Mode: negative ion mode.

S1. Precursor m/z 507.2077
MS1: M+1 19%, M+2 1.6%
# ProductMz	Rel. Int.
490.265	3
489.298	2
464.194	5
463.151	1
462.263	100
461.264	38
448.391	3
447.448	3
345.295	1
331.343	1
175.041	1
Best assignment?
Ion formula C22H35O13-; adduct and structure open. This scan alone may not settle the call. Much of the strong signal is not assigned to this ion. tR 2209 s. Energy setting: 35.

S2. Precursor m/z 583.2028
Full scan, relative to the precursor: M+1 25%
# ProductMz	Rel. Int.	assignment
565.263	1
537.047	19
536.417	3
421.197	2
375.056	100	C14H15O12-
327.274	19
Identity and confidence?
Best ion formula, uncertain: C27H35O14-. This scan alone may not settle the call. tR 2244 s. Energy setting: 35.

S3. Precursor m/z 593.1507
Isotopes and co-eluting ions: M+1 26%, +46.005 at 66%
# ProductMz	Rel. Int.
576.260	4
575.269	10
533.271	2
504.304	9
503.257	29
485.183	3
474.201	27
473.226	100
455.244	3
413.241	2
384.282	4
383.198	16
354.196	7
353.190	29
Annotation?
Best ion formula, uncertain: C27H29O15-. This scan alone may not settle the call. Much of the strong signal is not assigned to this ion. tR 2200 s. Energy setting: 35.

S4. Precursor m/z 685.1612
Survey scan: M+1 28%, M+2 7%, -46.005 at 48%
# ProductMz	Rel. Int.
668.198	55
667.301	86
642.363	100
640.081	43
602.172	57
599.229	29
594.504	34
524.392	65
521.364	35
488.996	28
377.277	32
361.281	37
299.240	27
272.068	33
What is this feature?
Best ion formula, uncertain: C29H33O19-. Much of the strong signal is not assigned to this ion. tR 2197 s. Energy setting: 35.

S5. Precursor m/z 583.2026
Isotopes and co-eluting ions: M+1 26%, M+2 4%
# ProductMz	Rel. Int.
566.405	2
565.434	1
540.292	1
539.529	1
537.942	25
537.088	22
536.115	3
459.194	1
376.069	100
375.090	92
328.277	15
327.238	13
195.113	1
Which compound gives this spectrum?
Ion formula C27H35O14-; adduct and structure open. This scan alone may not settle the call. Much of the strong signal is not assigned to this ion. tR 2248 s. Energy setting: 35.

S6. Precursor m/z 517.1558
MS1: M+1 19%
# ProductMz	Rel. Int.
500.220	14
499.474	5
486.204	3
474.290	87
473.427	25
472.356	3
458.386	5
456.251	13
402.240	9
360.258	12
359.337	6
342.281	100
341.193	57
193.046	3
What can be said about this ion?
Best ion formula, uncertain: C22H29O14-. This scan alone may not settle the call. Much of the strong signal is not assigned to this ion. tR 2240 s. Energy setting: 35.

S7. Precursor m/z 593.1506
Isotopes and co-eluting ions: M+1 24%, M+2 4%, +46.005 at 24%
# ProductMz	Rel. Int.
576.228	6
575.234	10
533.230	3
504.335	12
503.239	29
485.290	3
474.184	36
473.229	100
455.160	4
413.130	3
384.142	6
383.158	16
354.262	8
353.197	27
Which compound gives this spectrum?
Best ion formula, uncertain: C27H29O15-. This scan alone may not settle the call. Much of the strong signal is not assigned to this ion. tR 2201 s. Energy setting: 35.

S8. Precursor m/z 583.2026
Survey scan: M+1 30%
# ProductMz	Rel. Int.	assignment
566.419	2
565.428	1
539.213	2
537.963	33
536.832	23
422.260	1
376.086	100
375.130	87	C16H23O10-
328.285	19
327.172	12
195.193	1
Annotation?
Best ion formula, uncertain: C27H35O14-. tR 2246 s. Energy setting: 35.

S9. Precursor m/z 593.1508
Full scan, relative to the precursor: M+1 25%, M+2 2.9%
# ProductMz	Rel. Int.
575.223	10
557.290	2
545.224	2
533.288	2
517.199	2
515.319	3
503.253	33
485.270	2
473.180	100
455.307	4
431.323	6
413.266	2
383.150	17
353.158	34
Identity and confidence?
Best ion formula, uncertain: C27H29O15-. tR 2223 s. Energy setting: 35.

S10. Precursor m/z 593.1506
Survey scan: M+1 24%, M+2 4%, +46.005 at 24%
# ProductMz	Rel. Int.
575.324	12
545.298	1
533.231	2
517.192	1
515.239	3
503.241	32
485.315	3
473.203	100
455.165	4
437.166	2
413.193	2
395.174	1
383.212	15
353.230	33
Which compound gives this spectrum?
Best ion formula, uncertain: C27H29O15-. This scan alone may not settle the call. Much of the strong signal is not assigned to this ion. tR 2201 s. Energy setting: 35.

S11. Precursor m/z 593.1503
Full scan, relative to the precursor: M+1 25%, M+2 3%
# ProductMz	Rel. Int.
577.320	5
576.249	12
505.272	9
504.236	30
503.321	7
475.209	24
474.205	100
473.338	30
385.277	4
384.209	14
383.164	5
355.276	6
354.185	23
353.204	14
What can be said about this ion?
Ion formula C27H29O15-; adduct and structure open. This scan alone may not settle the call. Much of the strong signal is not assigned to this ion. tR 2212 s. Energy setting: 35.

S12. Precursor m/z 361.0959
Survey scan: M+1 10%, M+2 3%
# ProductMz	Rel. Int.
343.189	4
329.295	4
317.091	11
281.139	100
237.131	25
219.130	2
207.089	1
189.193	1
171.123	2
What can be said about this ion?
Losses from the precursor: SO3 to 281.139. Tentative formulas, best first: C15H21O8S- (score 0.40, explains 54%). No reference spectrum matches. tR 2234 s. Energy setting: 35.

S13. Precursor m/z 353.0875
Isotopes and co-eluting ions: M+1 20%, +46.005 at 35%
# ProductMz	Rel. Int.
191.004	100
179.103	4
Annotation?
Best ion formula, uncertain: C16H17O9-. This ion alone may not settle the call. Much of the strong signal is not assigned to this ion. tR 2224 s. Energy setting: 35.

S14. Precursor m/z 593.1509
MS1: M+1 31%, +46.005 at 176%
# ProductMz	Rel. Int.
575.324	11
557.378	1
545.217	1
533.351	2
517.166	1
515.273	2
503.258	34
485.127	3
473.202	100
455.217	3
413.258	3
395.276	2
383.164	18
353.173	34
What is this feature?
Best ion formula, uncertain: C27H29O15-. This scan alone may not settle the call. Much of the strong signal is not assigned to this ion. tR 2198 s. Energy setting: 35.

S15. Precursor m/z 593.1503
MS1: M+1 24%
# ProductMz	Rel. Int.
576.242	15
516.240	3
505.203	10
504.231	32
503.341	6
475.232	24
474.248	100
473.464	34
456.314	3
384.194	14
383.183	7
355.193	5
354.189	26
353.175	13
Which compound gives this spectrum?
Best ion formula, uncertain: C27H29O15-. Much of the strong signal is not assigned to this ion. tR 2211 s. Energy setting: 35.

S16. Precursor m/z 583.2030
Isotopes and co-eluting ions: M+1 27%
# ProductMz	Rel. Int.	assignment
565.245	3
539.537	2
536.836	23
454.097	1
421.268	3
375.058	100	C14H15O12-
327.213	18
195.055	1
Annotation?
Best ion formula, uncertain: C27H35O14-. tR 2242 s. Energy setting: 35.

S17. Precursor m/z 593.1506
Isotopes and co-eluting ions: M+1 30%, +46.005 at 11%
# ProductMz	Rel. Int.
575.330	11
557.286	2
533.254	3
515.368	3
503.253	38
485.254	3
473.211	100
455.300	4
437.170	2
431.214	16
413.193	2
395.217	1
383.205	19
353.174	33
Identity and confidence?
Best ion formula, uncertain: C27H29O15-. This scan alone may not settle the call. Much of the strong signal is not assigned to this ion. tR 2225 s. Energy setting: 35.

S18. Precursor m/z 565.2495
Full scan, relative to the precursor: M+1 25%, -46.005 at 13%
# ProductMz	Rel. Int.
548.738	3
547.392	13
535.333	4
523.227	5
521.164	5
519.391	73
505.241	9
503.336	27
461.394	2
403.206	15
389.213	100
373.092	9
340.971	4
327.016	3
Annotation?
Best ion formula, uncertain: C25H41O14-. Much of the strong signal is not assigned to this ion. tR 2244 s. Energy setting: 35.

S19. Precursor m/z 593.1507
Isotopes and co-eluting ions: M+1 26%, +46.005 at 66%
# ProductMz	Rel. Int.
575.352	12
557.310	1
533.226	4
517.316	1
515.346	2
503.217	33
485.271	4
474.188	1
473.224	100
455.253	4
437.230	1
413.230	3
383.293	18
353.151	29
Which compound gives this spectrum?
Best ion formula, uncertain: C27H29O15-. This scan alone may not settle the call. Much of the strong signal is not assigned to this ion. tR 2199 s. Energy setting: 35.

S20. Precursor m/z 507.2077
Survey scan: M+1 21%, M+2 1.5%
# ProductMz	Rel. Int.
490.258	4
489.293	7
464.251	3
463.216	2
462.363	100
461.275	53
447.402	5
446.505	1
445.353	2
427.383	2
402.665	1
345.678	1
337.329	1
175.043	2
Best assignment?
Ion formula C22H35O13-; adduct and structure open. This scan alone may not settle the call. Much of the strong signal is not assigned to this ion. tR 2202 s. Energy setting: 35.

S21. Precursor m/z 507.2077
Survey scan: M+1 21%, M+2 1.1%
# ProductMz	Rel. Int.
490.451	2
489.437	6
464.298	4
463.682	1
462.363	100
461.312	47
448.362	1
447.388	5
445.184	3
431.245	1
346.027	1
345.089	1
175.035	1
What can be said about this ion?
Ion formula C22H35O13-; adduct and structure open. This scan alone may not settle the call. Much of the strong signal is not assigned to this ion. tR 2204 s. Energy setting: 35.

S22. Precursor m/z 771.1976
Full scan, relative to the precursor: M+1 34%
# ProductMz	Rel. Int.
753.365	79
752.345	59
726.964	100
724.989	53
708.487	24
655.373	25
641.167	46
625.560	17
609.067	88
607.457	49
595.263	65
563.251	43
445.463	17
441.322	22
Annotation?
Best ion formula, uncertain: C33H39O21-. This scan alone may not settle the call. Much of the strong signal is not assigned to this ion. tR 2206 s. Energy setting: 35.

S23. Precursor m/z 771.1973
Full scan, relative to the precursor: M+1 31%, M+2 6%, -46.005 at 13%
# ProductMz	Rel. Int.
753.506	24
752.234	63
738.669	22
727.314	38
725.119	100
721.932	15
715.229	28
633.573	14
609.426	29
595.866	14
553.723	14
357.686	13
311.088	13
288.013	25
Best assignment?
Best ion formula, uncertain: C33H39O21-. This scan alone may not settle the call. Much of the strong signal is not assigned to this ion. tR 2210 s. Energy setting: 35.

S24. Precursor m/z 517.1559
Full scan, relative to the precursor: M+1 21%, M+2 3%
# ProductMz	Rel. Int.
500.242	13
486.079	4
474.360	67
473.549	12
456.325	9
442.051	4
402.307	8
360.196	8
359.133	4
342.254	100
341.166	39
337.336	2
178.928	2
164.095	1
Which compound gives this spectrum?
Best ion formula, uncertain: C22H29O14-. This scan alone may not settle the call. Much of the strong signal is not assigned to this ion. tR 2242 s. Energy setting: 35.

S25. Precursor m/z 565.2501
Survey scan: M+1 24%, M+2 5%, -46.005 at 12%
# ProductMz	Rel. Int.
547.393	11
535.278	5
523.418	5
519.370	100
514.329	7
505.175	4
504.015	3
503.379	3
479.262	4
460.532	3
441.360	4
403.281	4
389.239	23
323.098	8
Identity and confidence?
Best ion formula, uncertain: C25H41O14-. Much of the strong signal is not assigned to this ion. tR 2240 s. Energy setting: 35.

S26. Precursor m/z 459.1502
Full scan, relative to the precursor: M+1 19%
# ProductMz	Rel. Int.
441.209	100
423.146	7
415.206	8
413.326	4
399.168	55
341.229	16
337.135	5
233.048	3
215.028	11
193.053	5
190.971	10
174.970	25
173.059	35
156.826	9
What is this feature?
Ion formula C20H27O12-; adduct and structure open. This scan alone may not settle the call. Much of the strong signal is not assigned to this ion. tR 2246 s. Energy setting: 35.

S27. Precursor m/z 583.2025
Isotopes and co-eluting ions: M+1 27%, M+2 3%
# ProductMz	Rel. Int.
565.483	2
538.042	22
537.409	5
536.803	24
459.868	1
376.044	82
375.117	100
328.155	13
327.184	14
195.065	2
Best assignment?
Ion formula C27H35O14-; adduct and structure open. This scan alone may not settle the call. tR 2249 s. Energy setting: 35.

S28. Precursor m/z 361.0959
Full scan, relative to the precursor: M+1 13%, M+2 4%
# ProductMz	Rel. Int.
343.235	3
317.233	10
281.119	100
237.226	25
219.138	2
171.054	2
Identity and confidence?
Tentative formulas, best first: C18H18ClN2O4- (score 0.10, explains 50%). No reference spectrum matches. tR 2253 s. Energy setting: 35.

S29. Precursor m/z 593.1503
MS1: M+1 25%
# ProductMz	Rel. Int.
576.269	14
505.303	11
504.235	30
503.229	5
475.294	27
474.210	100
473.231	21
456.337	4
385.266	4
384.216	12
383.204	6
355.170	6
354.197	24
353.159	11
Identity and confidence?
Best ion formula, uncertain: C27H29O15-. Much of the strong signal is not assigned to this ion. tR 2214 s. Energy setting: 35.

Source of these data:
Listed for the study as a whole: Petroselinum crispum, blank sample
Mass spectrometer: LTQ-FT (Thermo Fisher Scientific)
Sample metadata: organism: Petroselinum crispum; tissue: root; treatment: cultivation shelf grown; cultivar: Paramount
Data set: LC-MS analysis of parsley
